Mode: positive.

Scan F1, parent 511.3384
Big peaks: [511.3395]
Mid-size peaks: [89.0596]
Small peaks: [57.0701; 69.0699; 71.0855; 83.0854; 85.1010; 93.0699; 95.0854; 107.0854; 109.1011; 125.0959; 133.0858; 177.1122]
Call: Candidate ion formulas, none certain: C25H52O8P+, score 0.61; C27H47N2O7+, score 0.26. Top candidate: [M+H]+ of C25H51O8P. Assuming C25H52O8P+: main product ions: 133.0858 C6H13O3+, 95.0854 C7H11+, 89.0596 C4H9O2+, 85.1010 C6H13+, 71.0855 C5H11+, 57.0701 C4H9+. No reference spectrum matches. RT = 368 s

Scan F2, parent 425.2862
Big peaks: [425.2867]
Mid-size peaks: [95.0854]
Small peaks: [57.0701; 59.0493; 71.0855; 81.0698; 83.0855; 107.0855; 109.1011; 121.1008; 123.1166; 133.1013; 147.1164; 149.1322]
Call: Likely Triethylene glycol bis(2-ethylhexanoate), CCCCC(CC)C(=O)OCCOCCOCCOC(=O)C(CC)CCCC (C22H42O6, [M+Na]+). This ion alone may not settle the call. Confidence 0.72. RT = 501 s

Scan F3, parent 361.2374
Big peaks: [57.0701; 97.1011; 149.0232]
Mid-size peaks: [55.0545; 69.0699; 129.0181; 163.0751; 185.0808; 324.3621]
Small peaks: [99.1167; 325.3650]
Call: Likely formula C22H32O4 ([M+H]+, ion C22H33O4+). Confidence 0.85. RT = 422 s

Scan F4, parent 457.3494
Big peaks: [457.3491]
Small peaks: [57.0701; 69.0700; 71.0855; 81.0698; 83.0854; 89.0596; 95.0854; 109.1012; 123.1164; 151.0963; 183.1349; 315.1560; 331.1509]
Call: Likely formula C24H50O6 ([M+Na]+, ion C24H50NaO6+). This ion alone may not settle the call. Confidence 0.77. RT = 490 s

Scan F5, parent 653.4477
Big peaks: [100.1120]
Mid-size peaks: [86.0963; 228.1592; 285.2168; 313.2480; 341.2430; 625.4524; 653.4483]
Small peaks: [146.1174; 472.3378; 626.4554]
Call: Neutral losses: CO to 625.4524. Peaks explained: 625.4524 C33H61N4O7+, 100.1120 C6H14N+, 86.0963 C5H12N+. [M+H]+ of C34H60N4O8; a weak lead is Sporidesmolide II, CCC(C)C1N=C(O)C(C(C)C)OC(=O)C(CC(C)C)N(C)C(=O)C(C(C)C)N=C(O)C(C(C)C)OC(=O)C(CC(C)C)N=C1O or something close to it. Class: Peptidomimetics. Confidence 0.61. RT = 472 s.
Chance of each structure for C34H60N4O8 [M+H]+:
- Sporidesmolide II, CCC(C)C1N=C(O)C(C(C)C)OC(=O)C(CC(C)C)N(C)C(=O)C(C(C)C)N=C(O)C(C(C)C)OC(=O)C(CC(C)C)N=C1O: 61%
- CC(C)CC1NC(=O)C(C(C)C)NC(=O)C(C(C)C)OC(=O)C(CC(C)C)N(C)C(=O)C(C(C)C)NC(=O)C(CC(C)C)OC1=O: 8%
- not listed: 31%

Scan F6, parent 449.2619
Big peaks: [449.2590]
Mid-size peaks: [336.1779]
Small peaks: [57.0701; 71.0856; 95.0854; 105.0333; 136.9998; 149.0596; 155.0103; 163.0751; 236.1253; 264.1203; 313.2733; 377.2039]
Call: By mass alone: 95.0854 C7H11+, 71.0856 C5H11+, 57.0701 C4H9+. Candidate ion formulas, none certain: C22H38N2NaO6+, score 0.16. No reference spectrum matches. RT = 399 s

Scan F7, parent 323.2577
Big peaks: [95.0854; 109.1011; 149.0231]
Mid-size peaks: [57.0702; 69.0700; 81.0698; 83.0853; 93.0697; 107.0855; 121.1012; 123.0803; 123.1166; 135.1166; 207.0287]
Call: Likely formula C20H34O3 ([M+H]+, ion C20H35O3+). Confidence 0.87. RT = 375 s

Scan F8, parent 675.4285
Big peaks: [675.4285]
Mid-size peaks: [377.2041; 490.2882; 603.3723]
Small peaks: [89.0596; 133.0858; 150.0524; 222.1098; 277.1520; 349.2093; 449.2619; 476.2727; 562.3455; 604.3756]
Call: Likely formula C34H60N4O8 ([M+Na]+, ion C34H60N4NaO8+). Class: Peptidomimetics. A better scan would help confirm this. Confidence 0.87. RT = 472 s.
Chance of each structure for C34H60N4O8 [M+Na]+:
- CC(C)CC1NC(=O)C(C(C)C)NC(=O)C(C(C)C)OC(=O)C(CC(C)C)N(C)C(=O)C(C(C)C)NC(=O)C(CC(C)C)OC1=O: 5%
- Sporidesmolide II, CCC(C)C1N=C(O)C(C(C)C)OC(=O)C(CC(C)C)N(C)C(=O)C(C(C)C)N=C(O)C(C(C)C)OC(=O)C(CC(C)C)N=C1O: 4%
- CC(C)CC1C(=O)OC(C(C)C)C(=O)NC(C(C)C)C(=O)N(C)C(CC(C)C)C(=O)OC(C(C)C)C(=O)NC(C(C)C)C(=O)N1C (in silico): 3%
- not listed: 88%

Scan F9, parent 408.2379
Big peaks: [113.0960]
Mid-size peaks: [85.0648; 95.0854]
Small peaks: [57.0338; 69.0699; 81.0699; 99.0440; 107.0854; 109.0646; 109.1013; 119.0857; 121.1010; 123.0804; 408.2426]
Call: Peaks explained: 123.0804 C8H11O+, 113.0960 C7H13O+, 95.0854 C7H11+, 85.0648 C5H9O+. Tentative composition C22H34NO6+. Confidence 0.64. RT = 357 s

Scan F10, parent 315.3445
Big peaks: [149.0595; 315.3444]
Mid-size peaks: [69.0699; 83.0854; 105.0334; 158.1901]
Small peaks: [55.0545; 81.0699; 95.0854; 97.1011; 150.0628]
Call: By mass alone: 97.1011 C7H13+, 83.0854 C6H11+, 69.0699 C5H9+. Formula: undetermined. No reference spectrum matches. RT = 331 s

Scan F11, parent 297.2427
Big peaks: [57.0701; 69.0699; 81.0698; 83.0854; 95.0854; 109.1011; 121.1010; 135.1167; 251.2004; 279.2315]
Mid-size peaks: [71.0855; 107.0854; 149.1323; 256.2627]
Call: Neutral losses: H2O to 279.2315, C2H6O to 251.2004. Fragments: 109.1011 C8H13+, 95.0854 C7H11+, 81.0698 C6H9+. A weak lead: FA 18:1;O2, C18H34O4, [M+H-H2O]+. Confidence 0.52. RT = 380 s

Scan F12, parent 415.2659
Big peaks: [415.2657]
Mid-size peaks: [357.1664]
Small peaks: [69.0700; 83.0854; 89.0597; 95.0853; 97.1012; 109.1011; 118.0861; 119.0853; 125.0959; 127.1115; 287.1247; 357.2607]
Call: Likely formula C20H40O7 ([M+Na]+, ion C20H40NaO7+). This ion alone may not settle the call. Confidence 0.87. RT = 395 s

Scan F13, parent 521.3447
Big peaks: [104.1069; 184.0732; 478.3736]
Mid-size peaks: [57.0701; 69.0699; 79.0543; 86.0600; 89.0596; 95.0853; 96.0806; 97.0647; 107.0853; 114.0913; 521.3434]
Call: By mass alone: 104.1069 C5H14NO+, 97.0647 C6H9O+, 96.0806 C6H10N+. Often a marker: 104.1069 (choline); isomers are possible. Formula: undetermined. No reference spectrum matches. RT = 381 s

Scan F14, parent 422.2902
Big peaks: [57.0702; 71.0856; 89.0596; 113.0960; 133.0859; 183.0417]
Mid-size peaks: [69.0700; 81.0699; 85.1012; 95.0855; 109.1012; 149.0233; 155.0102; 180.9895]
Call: Peaks explained: 149.0233 C8H5O3+, 113.0960 C7H13O+, 95.0855 C7H11+, 85.1012 C6H13+, 71.0856 C5H11+, 57.0702 C4H9+. Tentative composition C24H40NO5+. Confidence 0.57. RT = 468 s

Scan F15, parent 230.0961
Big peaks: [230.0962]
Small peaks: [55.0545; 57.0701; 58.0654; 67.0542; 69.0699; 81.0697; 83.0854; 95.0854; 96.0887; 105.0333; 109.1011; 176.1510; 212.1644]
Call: By mass alone: 109.1011 C8H13+, 95.0854 C7H11+, 69.0699 C5H9+. Formula: undetermined. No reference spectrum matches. RT = 383 s

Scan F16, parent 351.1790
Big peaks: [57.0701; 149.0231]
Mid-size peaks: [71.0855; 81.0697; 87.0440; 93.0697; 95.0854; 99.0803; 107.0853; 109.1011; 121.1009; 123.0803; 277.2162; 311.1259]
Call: Peaks explained: 149.0231 C8H5O3+, 87.0440 C4H7O2+, 57.0701 C4H9+. Likely formula C19H26O6 ([M+H]+, ion C19H27O6+). Confidence 0.79. RT = 374 s

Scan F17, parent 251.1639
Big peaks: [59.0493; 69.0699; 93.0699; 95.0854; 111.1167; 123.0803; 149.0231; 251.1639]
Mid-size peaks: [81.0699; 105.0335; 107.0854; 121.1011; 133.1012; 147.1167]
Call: Fragments: 123.0803 C8H11O+, 111.1167 C8H15+. Likely formula C15H22O3 ([M+H]+, ion C15H23O3+). Confidence 0.94. RT = 367 s

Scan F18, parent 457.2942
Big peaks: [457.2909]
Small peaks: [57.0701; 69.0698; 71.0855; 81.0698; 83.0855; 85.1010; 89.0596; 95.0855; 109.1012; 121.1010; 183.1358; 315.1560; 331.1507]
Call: By mass alone: 89.0596 C4H9O2+, 71.0855 C5H11+, 57.0701 C4H9+. Often a marker: 89.0596 (polyethylene glycol unit); isomers are possible. Formula: undetermined. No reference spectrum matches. RT = 492 s

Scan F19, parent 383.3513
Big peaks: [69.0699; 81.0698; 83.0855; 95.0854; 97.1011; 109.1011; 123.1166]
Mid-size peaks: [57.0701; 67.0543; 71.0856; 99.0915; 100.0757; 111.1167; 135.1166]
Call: Main product ions: 109.1011 C8H13+, 81.0698 C6H9+. A weak lead: FA 24:1;O, C24H46O3, [M+H]+. Confidence 0.57. RT = 500 s

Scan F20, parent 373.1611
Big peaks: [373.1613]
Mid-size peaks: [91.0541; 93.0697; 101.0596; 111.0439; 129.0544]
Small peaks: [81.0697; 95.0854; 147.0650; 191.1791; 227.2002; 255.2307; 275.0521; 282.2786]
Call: Likely formula C19H26O6 ([M+Na]+, ion C19H26NaO6+). A better scan would help confirm this. Confidence 0.81. RT = 377 s

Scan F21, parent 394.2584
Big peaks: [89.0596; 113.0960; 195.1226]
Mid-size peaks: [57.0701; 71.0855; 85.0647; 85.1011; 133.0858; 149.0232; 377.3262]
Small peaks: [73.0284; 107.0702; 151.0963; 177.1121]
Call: Peaks explained: 195.1226 C8H19O5+, 113.0960 C7H13O+, 85.0647 C5H9O+. Likely formula C22H32O5 ([M+NH4]+, ion C22H36NO5+). Confidence 0.81. RT = 455 s

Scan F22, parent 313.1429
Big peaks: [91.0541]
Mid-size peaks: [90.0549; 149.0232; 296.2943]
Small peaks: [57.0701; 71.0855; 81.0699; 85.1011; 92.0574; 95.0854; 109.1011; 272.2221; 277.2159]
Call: Likely Benzyl butyl phthalate, CCCCOC(=O)c1ccccc1C(=O)OCc1ccccc1 or a close isomer (C19H20O4, [M+H]+). Class: Benzene and substituted derivatives. Confidence 0.80. RT = 380 s.
Chance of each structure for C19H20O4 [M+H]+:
- Benzyl butyl phthalate, CCCCOC(=O)c1ccccc1C(=O)OCc1ccccc1: 17%
- not listed: 83%

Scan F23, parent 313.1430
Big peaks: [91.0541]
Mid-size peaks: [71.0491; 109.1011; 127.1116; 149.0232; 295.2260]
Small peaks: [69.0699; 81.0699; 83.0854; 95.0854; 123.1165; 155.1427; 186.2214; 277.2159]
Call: Fragment formulas: 149.0232 C8H5O3+, 127.1116 C8H15O+, 109.1011 C8H13+, 95.0854 C7H11+, 91.0541 C7H7+, 71.0491 C4H7O+. Likely Benzyl butyl phthalate, CCCCOC(=O)c1ccccc1C(=O)OCc1ccccc1 or a close isomer (C19H20O4, [M+H]+). Class: Benzene and substituted derivatives. Confidence 0.78. RT = 347 s.
Chance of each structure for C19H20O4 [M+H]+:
- Benzyl butyl phthalate, CCCCOC(=O)c1ccccc1C(=O)OCc1ccccc1: 78%
- 1-O-benzyl 2-O-(2-methylpropyl) benzene-1,2-dicarboxylate, CC(C)COC(=O)c1ccccc1C(=O)OCc1ccccc1: 3%
- not listed: 19%

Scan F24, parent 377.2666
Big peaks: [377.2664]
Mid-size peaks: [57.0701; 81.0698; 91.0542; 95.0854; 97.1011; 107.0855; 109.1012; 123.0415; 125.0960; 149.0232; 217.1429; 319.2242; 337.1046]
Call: By mass alone: 125.0960 C8H13O+, 97.1011 C7H13+, 95.0854 C7H11+. Formula: undetermined. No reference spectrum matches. RT = 381 s

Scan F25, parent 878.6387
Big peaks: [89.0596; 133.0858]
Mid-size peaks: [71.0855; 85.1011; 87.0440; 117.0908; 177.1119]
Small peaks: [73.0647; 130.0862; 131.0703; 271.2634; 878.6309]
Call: Peaks explained: 133.0858 C6H13O3+, 89.0596 C4H9O2+. [M+NH4]+ of C43H88O16; a weak lead is CCCCCCCCCCCCCOCCOCCOCCOCCOCCOCCOCCOCCOCCOCCOCCOCCOCCOCCOCCO or something close to it. Confidence 0.51. RT = 451 s.
Chance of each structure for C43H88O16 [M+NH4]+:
- CCCCCCCCCCCCCOCCOCCOCCOCCOCCOCCOCCOCCOCCOCCOCCOCCOCCOCCOCCO: 28%
- CC(C)CCCCCCCCCCOCCOCCOCCOCCOCCOCCOCCOCCOCCOCCOCCOCCOCCOCCOCCO: 7%
- not listed: 65%

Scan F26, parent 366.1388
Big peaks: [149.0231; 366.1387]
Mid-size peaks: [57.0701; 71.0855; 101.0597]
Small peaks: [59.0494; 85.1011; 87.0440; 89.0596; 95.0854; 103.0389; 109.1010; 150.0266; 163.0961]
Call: By mass alone: 101.0597 C5H9O2+, 71.0855 C5H11+, 57.0701 C4H9+. Formula: undetermined. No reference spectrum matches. RT = 395 s

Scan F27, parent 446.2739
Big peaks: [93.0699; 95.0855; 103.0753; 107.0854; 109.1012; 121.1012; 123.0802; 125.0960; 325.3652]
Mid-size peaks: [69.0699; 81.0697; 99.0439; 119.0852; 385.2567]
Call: Ion formula C22H40NO8+; adduct and structure open. Confidence 0.95. RT = 336 s

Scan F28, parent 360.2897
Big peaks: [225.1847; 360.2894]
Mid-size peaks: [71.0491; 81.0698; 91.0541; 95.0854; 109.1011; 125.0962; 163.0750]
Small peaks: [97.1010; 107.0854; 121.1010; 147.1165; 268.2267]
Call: Ion formula C23H38NO2+; adduct and structure open. Class: Benzene and substituted derivatives. A better scan would help confirm this. Confidence 0.91. RT = 319 s

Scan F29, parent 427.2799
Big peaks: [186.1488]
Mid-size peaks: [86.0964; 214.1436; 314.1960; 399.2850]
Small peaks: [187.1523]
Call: Neutral losses: CO to 399.2850. Fragments: 399.2850 C21H39N2O5+, 314.1960 C16H28NO5+, 214.1436 C11H20NO3+, 186.1488 C10H20NO2+, 86.0964 C5H12N+. Likely formula C22H38N2O6 ([M+H]+, ion C22H39N2O6+). Class: Peptidomimetics. Confidence 0.84. RT = 398 s.
Chance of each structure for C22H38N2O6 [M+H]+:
- Angolide, CCC(C)C1N=C(O)C(C(C)C)OC(=O)C(C(C)CC)N=C(O)C(C(C)C)OC1=O: 43%
- CC(C)C1OC(=O)C(C(C)C)N(C)C(=O)C(C(C)C)OC(=O)C(C(C)C)N(C)C1=O: 16%
- not listed: 41%

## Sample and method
Source given for the study: built environment
Mass spectrometer: Q Exactive
Study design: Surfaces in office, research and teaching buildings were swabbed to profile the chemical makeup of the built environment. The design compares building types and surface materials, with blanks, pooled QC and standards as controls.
Surface location: floor_by_exit
Setting: research building
Material: cloth surface swab
Method: C18 positive ESI Q Exactive Plus
Extract: 50% ethanol
Dataset: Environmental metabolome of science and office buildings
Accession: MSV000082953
